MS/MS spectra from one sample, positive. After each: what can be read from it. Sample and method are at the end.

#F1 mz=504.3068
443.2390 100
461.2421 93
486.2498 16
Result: Best ion formula, uncertain: C23H48NNaO7P+. This scan alone may not settle the call. Much of the strong signal is not assigned to this ion. RT = 577 s

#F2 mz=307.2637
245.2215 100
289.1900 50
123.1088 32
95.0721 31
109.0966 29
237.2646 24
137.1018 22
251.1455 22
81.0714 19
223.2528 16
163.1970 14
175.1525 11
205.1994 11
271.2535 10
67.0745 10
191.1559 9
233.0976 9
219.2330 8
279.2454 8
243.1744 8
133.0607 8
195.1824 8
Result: Best ion formula, uncertain: C20H35O2+. This scan alone may not settle the call. Much of the strong signal is not assigned to this ion. RT = 582 s

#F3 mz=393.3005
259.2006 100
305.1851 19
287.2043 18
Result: Best ion formula, uncertain: C24H41O4+. This scan alone may not settle the call. Much of the strong signal is not assigned to this ion. RT = 584 s

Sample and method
Organism: Homo sapiens
MS platform: LTQ Orbitrap Velos
Material: cells
Treatment: mock infection
Strain: HEK293T-ACE2
Dataset: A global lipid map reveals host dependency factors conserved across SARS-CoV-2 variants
